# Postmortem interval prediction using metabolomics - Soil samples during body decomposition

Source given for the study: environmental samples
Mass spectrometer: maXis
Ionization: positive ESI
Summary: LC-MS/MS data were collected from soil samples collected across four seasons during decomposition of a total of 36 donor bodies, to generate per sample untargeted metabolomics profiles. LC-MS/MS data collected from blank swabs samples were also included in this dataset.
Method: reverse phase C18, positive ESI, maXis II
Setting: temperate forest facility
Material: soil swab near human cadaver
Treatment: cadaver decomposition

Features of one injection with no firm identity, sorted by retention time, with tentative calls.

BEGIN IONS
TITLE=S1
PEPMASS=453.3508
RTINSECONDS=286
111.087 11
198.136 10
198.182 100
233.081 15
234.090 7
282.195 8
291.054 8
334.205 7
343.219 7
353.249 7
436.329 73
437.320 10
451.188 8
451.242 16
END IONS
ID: Neutral losses: NH3 to 436.329. Best ion formula, uncertain: C22H49N2O7+. Another ion of the same compound would help confirm this. Much of the strong signal is not assigned to this ion.

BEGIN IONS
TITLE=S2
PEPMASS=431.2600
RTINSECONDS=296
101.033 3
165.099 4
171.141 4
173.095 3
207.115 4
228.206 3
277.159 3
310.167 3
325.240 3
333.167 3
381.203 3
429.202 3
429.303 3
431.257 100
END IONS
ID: The ion is C20H40NaO8+. Another ion of the same compound would help confirm this.

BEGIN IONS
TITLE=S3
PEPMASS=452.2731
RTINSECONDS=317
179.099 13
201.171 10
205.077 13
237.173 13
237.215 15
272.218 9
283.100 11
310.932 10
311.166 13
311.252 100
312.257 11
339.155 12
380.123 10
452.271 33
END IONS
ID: Neutral losses: C2H8NO4P to 311.252. A weak lead: LPE 16:1, C21H42NO7P, [M+H]+. A better scan would help confirm this. (p = 0.65)

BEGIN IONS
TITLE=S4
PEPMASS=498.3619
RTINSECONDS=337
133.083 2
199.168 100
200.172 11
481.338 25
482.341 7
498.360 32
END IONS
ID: Neutral losses: NH3 to 481.338. Peaks explained: 481.338 C24H49O9+, 199.168 C12H23O2+. Tentatively CCCCCCCCCC(=O)OCCOCCOCCOCCOCCOCCOCCO (C24H48O9, [M+NH4]+). Likely class: Fatty Acyls. (p = 0.70).
Chance of each structure for C24H48O9 [M+NH4]+: CCCCCCCCCC(=O)OCCOCCOCCOCCOCCOCCOCCO, p=0.70 | none of these, p=0.30

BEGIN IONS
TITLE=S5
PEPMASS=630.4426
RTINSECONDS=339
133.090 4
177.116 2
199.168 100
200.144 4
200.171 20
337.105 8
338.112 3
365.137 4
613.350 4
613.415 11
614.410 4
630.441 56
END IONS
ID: Neutral losses: NH3 to 613.415. Tentative formulas, best first: C36H60N3O6+ (75% of fragment height).

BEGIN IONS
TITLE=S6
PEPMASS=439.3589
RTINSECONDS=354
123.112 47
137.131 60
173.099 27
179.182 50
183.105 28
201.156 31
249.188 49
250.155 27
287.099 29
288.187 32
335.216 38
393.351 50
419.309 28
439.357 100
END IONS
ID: Neutral losses: CH2O2 to 393.351.

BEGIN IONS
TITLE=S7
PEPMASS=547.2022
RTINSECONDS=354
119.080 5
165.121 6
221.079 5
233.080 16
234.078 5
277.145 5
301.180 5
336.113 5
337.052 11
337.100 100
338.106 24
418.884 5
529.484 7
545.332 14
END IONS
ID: Small ions: 165.121 C6H17N2O3+, 119.080 C4H11N2O2+.

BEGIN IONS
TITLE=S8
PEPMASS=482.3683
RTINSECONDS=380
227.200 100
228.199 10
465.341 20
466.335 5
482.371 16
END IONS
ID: Neutral losses: NH3 to 465.341. Assigned ions: 466.335 C23H48NO8+, 465.341 C24H49O8+, 227.200 C14H27O2+. Likely CCCCCCCCCCCC(=O)OCCOCCOCCOCCOCCOCCO or a close isomer (C24H48O8, [M+NH4]+). Likely class: Fatty Acyls. (p = 0.76).
Chance of each structure for C24H48O8 [M+NH4]+: CCCCCCCCCCCC(=O)OCCOCCOCCOCCOCCOCCO, p=0.76 | none of these, p=0.24
